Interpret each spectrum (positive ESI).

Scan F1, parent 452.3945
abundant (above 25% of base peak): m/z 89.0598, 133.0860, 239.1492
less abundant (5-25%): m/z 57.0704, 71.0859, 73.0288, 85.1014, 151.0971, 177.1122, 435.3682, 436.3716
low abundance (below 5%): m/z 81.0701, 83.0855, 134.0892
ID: Tentatively CCCCCCCCCCCCCCOCCOCCOCCOCCOCCO or a related isomer (C24H50O6, [M+NH4]+). Estimated probability 0.55. tR 5.7 min.
Peak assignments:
  57.0704 = C4H9+
  71.0859 = C5H11+
  73.0288 = C3H5O2+
  85.1014 = C6H13+
  151.0971 = C6H15O4+
  239.1492 = C10H23O6+
  435.3682 = C24H51O6+ loss of NH3
Chance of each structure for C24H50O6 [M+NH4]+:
  CCCCCCCCCCCCCCOCCOCCOCCOCCOCCO (55%)
  other (45%)

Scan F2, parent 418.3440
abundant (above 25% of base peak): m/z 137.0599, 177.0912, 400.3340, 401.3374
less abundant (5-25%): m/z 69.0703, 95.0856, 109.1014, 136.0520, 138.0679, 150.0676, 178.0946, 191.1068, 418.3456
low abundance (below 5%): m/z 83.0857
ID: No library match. Formula: undetermined. Precursor loses H2O to 400.3340. Small ions: 109.1014 C8H13+, 95.0856 C7H11+, 69.0703 C5H9+. tR 5.7 min.

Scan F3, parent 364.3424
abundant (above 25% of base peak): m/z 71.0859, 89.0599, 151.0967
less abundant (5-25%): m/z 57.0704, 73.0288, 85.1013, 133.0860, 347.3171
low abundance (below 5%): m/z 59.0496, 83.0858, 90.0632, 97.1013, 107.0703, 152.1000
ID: Likely 2-[2-(2-tetradecoxyethoxy)ethoxy]ethanol, CCCCCCCCCCCCCCOCCOCCOCCO or a close isomer (C20H42O4, [M+NH4]+). Estimated probability 0.71. tR 5.7 min.
Peak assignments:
  57.0704 = C4H9+
  71.0859 = C5H11+
  73.0288 = C3H5O2+
  85.1013 = C6H13+
  151.0967 = C6H15O4+
  347.3171 = C20H43O4+ loss of NH3
Chance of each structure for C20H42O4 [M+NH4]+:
  2-[2-(2-tetradecoxyethoxy)ethoxy]ethanol, CCCCCCCCCCCCCCOCCOCCOCCO (71%)
  other (29%)

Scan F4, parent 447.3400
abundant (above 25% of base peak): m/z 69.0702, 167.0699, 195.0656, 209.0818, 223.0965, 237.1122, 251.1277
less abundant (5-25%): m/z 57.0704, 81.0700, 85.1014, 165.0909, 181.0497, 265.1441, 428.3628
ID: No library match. Formula: undetermined. Small ions: 85.1014 C6H13+, 81.0700 C6H9+, 69.0702 C5H9+, 57.0704 C4H9+. tR 5.8 min.

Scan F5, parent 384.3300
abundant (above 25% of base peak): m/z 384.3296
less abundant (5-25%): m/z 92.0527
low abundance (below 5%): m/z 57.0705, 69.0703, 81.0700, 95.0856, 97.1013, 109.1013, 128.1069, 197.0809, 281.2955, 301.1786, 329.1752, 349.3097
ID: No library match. Formula: undetermined. Small ions: 109.1013 C8H13+, 97.1013 C7H13+, 95.0856 C7H11+, 81.0700 C6H9+, 69.0703 C5H9+, 57.0705 C4H9+. tR 5.7 min.

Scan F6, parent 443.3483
abundant (above 25% of base peak): m/z 81.0701, 95.0856, 109.1013, 165.0912
less abundant (5-25%): m/z 69.0703, 83.0859, 93.0701, 107.0856, 121.1012, 123.1167, 135.1168, 137.1326, 149.1328, 443.3497
ID: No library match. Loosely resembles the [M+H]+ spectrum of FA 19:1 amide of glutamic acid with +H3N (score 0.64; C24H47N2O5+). Candidate ion formulas, none certain: C24H47N2O5+ (score 0.76, explains 100%). Under C24H47N2O5+: fragment formulas: 165.0912 C10H13O2+, 149.1328 C11H17+, 137.1326 C10H17+, 135.1168 C10H15+, 123.1167 C9H15+, 121.1012 C9H13+, 109.1013 C8H13+, 107.0856 C8H11+, 95.0856 C7H11+, 93.0701 C7H9+, 83.0859 C6H11+, 81.0701 C6H9+, 69.0703 C5H9+. tR 5.7 min.

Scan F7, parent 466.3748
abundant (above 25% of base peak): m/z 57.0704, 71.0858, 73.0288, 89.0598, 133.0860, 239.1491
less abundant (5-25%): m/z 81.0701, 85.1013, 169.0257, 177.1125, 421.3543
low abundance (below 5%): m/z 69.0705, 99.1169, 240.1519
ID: Likely formula C24H48O7 ([M+NH4]+, ion C24H52NO7+). Likely class: Carboxylic acids and derivatives. A better scan would help confirm this. Estimated probability 0.81. tR 5.7 min.
Peak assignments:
  57.0704 = C4H9+
  71.0858 = C5H11+
  73.0288 = C3H5O2+
  81.0701 = C6H9+
  85.1013 = C6H13+
  99.1169 = C7H15+
  239.1491 = C10H23O6+
  421.3543 = C23H49O6+ loss of CH3NO
Chance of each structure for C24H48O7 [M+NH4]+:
  CCCCCCCCCCCCCC(=O)OCCOCCOCCOCCOCCO (6%)
  CCCCCCCCCCCCCOCCOCCOCCOCCOCCOC=O (in silico) (5%)
  CCCCCCCCCCCCOCCOCCOCCOCCOCCOC(C)=O (3%)
  other (86%)

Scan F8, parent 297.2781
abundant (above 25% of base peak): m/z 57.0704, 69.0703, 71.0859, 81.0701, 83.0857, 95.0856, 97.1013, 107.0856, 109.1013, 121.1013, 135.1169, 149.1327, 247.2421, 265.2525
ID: Tentatively the lipid FA 18:1 methyl ester (C19H36O2, [M+H]+). Estimated probability 0.65. tR 5.7 min.
Peak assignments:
  57.0704 = C4H9+
  69.0703 = C5H9+
  71.0859 = C5H11+
  81.0701 = C6H9+
  83.0857 = C6H11+
  95.0856 = C7H11+
  97.1013 = C7H13+
  107.0856 = C8H11+
  109.1013 = C8H13+
  121.1013 = C9H13+
  135.1169 = C10H15+
  149.1327 = C11H17+
  247.2421 = C18H31+ loss of CH6O2
  265.2525 = C18H33O+ loss of CH4O

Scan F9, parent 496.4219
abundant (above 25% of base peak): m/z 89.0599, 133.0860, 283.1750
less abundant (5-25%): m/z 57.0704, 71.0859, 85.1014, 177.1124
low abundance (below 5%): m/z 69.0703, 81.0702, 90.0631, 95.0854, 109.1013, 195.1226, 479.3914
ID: Tentatively 3,6,9,12,15,18-Hexaoxadotriacontan-1-ol, CCCCCCCCCCCCCCOCCOCCOCCOCCOCCOCCO or a related isomer (C26H54O7, [M+NH4]+). Likely class: Organooxygen compounds. Estimated probability 0.58. tR 5.7 min.
Peak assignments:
  57.0704 = C4H9+
  69.0703 = C5H9+
  71.0859 = C5H11+
  85.1014 = C6H13+
  109.1013 = C8H13+
  283.1750 = C12H27O7+
Chance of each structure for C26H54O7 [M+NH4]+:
  3,6,9,12,15,18-Hexaoxadotriacontan-1-ol, CCCCCCCCCCCCCCOCCOCCOCCOCCOCCOCCO (58%)
  other (42%)

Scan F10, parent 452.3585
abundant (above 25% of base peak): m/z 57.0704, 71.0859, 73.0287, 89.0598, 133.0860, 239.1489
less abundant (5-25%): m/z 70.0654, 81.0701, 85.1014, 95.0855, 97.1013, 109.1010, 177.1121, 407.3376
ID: Likely formula C23H46O7 ([M+NH4]+, ion C23H50NO7+). Likely class: Carboxylic acids and derivatives. Estimated probability 0.84. tR 5.6 min.
Peak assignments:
  57.0704 = C4H9+
  71.0859 = C5H11+
  73.0287 = C3H5O2+
  81.0701 = C6H9+
  85.1014 = C6H13+
  89.0598 = C4H9O2+
  95.0855 = C7H11+
  97.1013 = C7H13+
  109.1010 = C8H13+
  133.0860 = C6H13O3+
  177.1121 = C8H17O4+
  239.1489 = C10H23O6+
  407.3376 = C22H47O6+ loss of CH3NO
Chance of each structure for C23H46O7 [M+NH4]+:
  CCCCCCCCCCCCOCCOCCOCCOCCOCCOC=O (in silico) (9%)
  C=CCCCCCCCCCOCCOCCOCCOCCOCCOCCO (7%)
  other (84%)

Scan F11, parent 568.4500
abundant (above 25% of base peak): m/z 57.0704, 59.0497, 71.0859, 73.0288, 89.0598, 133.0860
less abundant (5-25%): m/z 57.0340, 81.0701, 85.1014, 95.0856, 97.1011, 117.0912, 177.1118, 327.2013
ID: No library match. Formula: undetermined. Small ions: 97.1011 C7H13+, 95.0856 C7H11+, 89.0598 C4H9O2+, 85.1014 C6H13+, 81.0701 C6H9+, 73.0288 C3H5O2+, 71.0859 C5H11+, 59.0497 C3H7O+, 57.0704 C4H9+, 57.0340 C3H5O+. tR 5.8 min.

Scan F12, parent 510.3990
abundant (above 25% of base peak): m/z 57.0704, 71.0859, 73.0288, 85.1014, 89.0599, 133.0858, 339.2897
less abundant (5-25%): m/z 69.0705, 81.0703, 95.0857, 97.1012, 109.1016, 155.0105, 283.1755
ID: Best ion formula, uncertain: C26H56NO8+. Estimated probability 0.58. tR 5.7 min.
Peak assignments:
  57.0704 = C4H9+
  69.0705 = C5H9+
  71.0859 = C5H11+
  73.0288 = C3H5O2+
  81.0703 = C6H9+
  85.1014 = C6H13+
  89.0599 = C4H9O2+
  95.0857 = C7H11+
  97.1012 = C7H13+
  109.1016 = C8H13+
  133.0858 = C6H13O3+
  283.1755 = C12H27O7+

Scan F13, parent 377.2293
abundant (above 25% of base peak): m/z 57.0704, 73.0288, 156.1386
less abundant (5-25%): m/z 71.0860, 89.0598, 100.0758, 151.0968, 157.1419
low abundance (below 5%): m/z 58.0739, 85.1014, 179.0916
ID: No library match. Candidate ion formulas, none certain: C17H33N2O7+ (score 0.14, explains 90%). Small ions: 156.1386 C9H18NO+, 89.0598 C4H9O2+, 73.0288 C3H5O2+, 71.0860 C5H11+, 57.0704 C4H9+. tR 5.7 min.

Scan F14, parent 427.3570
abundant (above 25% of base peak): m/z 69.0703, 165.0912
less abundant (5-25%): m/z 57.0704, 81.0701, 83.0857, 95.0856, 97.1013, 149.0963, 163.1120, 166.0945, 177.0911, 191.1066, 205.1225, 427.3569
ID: Likely formula C29H46O2 ([M+H]+, ion C29H47O2+). Likely class: Prenol lipids. Estimated probability 0.84. tR 5.7 min.
Peak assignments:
  57.0704 = C4H9+
  69.0703 = C5H9+
  81.0701 = C6H9+
  83.0857 = C6H11+
  95.0856 = C7H11+
  97.1013 = C7H13+
  149.0963 = C10H13O+
  163.1120 = C11H15O+
  165.0912 = C10H13O2+
  177.0911 = C11H13O2+
  191.1066 = C12H15O2+
  205.1225 = C13H17O2+
  427.3569 = C29H47O2+ (precursor)
Chance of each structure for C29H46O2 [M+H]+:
  CC(C)=CCCC(C)=CCCC(C)CCCC1(C)CCc2c(C)c(O)c(C)c(C)c2O1 (49%)
  other (51%)

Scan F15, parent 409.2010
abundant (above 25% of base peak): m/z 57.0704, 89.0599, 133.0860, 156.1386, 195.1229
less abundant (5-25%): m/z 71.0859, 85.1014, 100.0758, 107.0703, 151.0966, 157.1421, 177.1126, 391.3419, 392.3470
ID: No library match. Formula: undetermined. Small ions: 156.1386 C9H18NO+, 107.0703 C4H11O3+, 89.0599 C4H9O2+, 85.1014 C6H13+, 71.0859 C5H11+, 57.0704 C4H9+. tR 5.7 min.

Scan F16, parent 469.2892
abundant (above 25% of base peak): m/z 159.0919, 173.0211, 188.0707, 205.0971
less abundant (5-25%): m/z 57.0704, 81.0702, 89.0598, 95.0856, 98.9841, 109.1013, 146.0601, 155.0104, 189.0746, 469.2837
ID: Best ion formula, uncertain: C22H46O8P+. A better scan would help confirm this. tR 5.7 min.

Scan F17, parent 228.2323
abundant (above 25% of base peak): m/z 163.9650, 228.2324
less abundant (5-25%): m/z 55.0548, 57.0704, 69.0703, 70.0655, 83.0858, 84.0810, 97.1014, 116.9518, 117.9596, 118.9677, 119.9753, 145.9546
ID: Likely formula C14H29NO ([M+H]+, ion C14H30NO+). tR 5.7 min.

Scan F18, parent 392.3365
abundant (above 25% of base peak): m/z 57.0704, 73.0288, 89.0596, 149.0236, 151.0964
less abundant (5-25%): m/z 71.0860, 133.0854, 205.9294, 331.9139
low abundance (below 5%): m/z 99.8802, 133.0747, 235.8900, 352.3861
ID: Likely formula C21H42O5 ([M+NH4]+, ion C21H46NO5+). Estimated probability 0.77. tR 5.8 min.
Peak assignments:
  57.0704 = C4H9+
  71.0860 = C5H11+
  73.0288 = C3H5O2+
  151.0964 = C6H15O4+
Chance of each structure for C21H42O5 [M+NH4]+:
  CCCCCCCCCCCCCCOCCOCCOCCOC=O (in silico) (19%)
  other (81%)

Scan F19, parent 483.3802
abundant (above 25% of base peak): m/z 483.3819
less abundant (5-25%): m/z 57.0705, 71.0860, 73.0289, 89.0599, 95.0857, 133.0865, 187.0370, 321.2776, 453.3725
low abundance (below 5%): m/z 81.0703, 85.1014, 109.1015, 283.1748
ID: Likely formula C30H52O3 ([M+Na]+, ion C30H52NaO3+). A better scan would help confirm this. Estimated probability 0.82. tR 5.7 min.
Peak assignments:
  57.0705 = C4H9+
  71.0860 = C5H11+
  73.0289 = C3H5O2+
  81.0703 = C6H9+
  85.1014 = C6H13+
  95.0857 = C7H11+
  109.1015 = C8H13+
  187.0370 = C9H8NaO3+
  453.3725 = C29H50NaO2+ loss of CH2O
  483.3819 = C30H52NaO3+ (precursor)

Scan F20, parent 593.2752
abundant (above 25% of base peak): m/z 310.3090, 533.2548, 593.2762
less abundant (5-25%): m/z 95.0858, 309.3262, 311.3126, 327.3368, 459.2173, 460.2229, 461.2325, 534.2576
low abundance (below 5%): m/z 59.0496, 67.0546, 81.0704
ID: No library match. Formula: undetermined. Precursor loses C2H4O2 to 533.2548, C5H8O4 to 461.2325. Small ions: 95.0858 C7H11+, 81.0704 C6H9+. tR 5.7 min.

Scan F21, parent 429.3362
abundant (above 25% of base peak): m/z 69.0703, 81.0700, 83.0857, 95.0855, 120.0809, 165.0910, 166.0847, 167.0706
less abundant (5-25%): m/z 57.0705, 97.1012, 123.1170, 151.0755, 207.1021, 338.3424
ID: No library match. Formula: undetermined. Small ions: 123.1170 C9H15+, 120.0809 C8H10N+, 97.1012 C7H13+, 95.0855 C7H11+, 83.0857 C6H11+, 81.0700 C6H9+, 69.0703 C5H9+, 57.0705 C4H9+. tR 5.7 min.

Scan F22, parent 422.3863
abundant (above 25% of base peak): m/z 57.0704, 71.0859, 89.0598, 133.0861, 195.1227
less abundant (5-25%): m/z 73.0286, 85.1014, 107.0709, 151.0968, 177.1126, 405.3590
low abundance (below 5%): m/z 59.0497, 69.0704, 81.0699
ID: Best ion formula, uncertain: C23H52NO5+. A better scan would help confirm this. Estimated probability 0.73. tR 5.8 min.
Peak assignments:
  57.0704 = C4H9+
  69.0704 = C5H9+
  71.0859 = C5H11+
  73.0286 = C3H5O2+
  85.1014 = C6H13+
  107.0709 = C4H11O3+
  151.0968 = C6H15O4+
  195.1227 = C8H19O5+
  405.3590 = C23H49O5+ loss of NH3
Chance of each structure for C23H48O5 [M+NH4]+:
  2-[2-[2-(2-pentadecoxyethoxy)ethoxy]ethoxy]ethanol, CCCCCCCCCCCCCCCOCCOCCOCCOCCO (30%)
  other (70%)

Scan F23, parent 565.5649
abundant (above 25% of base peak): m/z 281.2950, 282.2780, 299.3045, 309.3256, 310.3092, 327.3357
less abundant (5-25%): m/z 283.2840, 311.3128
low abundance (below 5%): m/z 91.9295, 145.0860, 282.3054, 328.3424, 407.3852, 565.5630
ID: Likely N-[2-(hexadecanoylamino)ethyl]octadecanamide, CCCCCCCCCCCCCCCCCC(=O)NCCNC(=O)CCCCCCCCCCCCCCC or a close isomer (C36H72N2O2, [M+H]+). Likely class: Fatty Acyls. Estimated probability 0.73. tR 5.8 min.
Peak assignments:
  281.2950 = C18H37N2+
  282.2780 = C18H36NO+
  299.3045 = C18H39N2O+
  309.3256 = C20H41N2+
  310.3092 = C20H40NO+
  327.3357 = C20H43N2O+
  565.5630 = C36H73N2O2+ (precursor)
Chance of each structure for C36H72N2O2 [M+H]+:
  N-[2-(hexadecanoylamino)ethyl]octadecanamide, CCCCCCCCCCCCCCCCCC(=O)NCCNC(=O)CCCCCCCCCCCCCCC (73%)
  other (27%)

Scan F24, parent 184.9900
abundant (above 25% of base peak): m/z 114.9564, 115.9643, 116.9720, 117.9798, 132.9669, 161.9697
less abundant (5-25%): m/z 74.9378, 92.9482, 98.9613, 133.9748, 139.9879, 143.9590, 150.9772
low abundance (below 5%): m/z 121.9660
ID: Reads as inorganic or metal-containing ion. Estimated probability 0.80. tR 5.8 min.

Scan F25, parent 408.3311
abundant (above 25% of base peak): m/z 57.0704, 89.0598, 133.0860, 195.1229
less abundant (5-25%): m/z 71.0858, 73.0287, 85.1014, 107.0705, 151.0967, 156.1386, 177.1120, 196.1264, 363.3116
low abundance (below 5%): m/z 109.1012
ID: Tentatively 2-[2-[2-(2-dodecoxyethoxy)ethoxy]ethoxy]ethyl formate, CCCCCCCCCCCCOCCOCCOCCOCCOC=O or a related isomer (C21H42O6, [M+NH4]+). Likely class: Carboxylic acids and derivatives. Estimated probability 0.69. tR 5.7 min.
Peak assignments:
  57.0704 = C4H9+
  71.0858 = C5H11+
  73.0287 = C3H5O2+
  85.1014 = C6H13+
  107.0705 = C4H11O3+
  109.1012 = C8H13+
  151.0967 = C6H15O4+
  156.1386 = C9H18NO+
  195.1229 = C8H19O5+
  363.3116 = C20H43O5+ loss of CH3NO
Chance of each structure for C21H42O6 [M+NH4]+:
  2-[2-[2-(2-dodecoxyethoxy)ethoxy]ethoxy]ethyl formate, CCCCCCCCCCCCOCCOCCOCCOCCOC=O (69%)
  other (31%)

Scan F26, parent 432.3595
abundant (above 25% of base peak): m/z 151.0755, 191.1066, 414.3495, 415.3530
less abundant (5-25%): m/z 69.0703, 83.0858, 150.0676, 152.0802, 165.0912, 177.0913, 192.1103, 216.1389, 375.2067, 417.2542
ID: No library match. Formula: undetermined. Precursor loses H2O to 414.3495. Small ions: 83.0858 C6H11+, 69.0703 C5H9+. tR 5.8 min.

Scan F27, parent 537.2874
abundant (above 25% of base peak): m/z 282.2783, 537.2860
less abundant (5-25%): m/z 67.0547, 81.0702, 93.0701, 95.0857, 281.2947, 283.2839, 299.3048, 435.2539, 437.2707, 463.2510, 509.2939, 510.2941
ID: Likely formula C33H36N4O3 ([M+H]+, ion C33H37N4O3+). tR 5.6 min.

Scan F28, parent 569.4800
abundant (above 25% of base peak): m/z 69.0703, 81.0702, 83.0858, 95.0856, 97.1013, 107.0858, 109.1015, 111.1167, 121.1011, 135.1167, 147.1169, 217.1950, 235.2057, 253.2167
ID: Likely formula C34H64O6 ([M+H]+, ion C34H65O6+). Estimated probability 0.84. tR 5.7 min.
Peak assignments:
  69.0703 = C5H9+
  81.0702 = C6H9+
  83.0858 = C6H11+
  95.0856 = C7H11+
  97.1013 = C7H13+
  107.0858 = C8H11+
  109.1015 = C8H13+
  111.1167 = C8H15+
  121.1011 = C9H13+
  135.1167 = C10H15+
  147.1169 = C11H15+
  217.1950 = C16H25+
  235.2057 = C16H27O+
  253.2167 = C16H29O2+

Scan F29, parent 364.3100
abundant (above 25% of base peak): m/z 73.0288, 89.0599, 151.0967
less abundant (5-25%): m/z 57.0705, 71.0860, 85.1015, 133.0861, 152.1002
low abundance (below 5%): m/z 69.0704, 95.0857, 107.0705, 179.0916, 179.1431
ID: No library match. Formula: undetermined. Small ions: 89.0599 C4H9O2+, 85.1015 C6H13+, 73.0288 C3H5O2+, 71.0860 C5H11+, 57.0705 C4H9+. tR 5.7 min.

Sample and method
Species: Mus musculus
MS platform: Q Exactive
Study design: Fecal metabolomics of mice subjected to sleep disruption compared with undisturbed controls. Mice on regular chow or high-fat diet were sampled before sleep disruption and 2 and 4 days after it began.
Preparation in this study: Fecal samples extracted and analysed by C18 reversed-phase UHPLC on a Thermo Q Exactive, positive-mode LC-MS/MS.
Medium: regular chow diet
Material: feces
Treatment: sleep disruption
Latitude and longitude as deposited: 42.06 N, 87.67 W
Time: day 2 of sleep disruption
Method: C18 RP UHPLC, Q Exactive, positive mode
Strain: C57BL/6N
Study: ONR MouseStudy
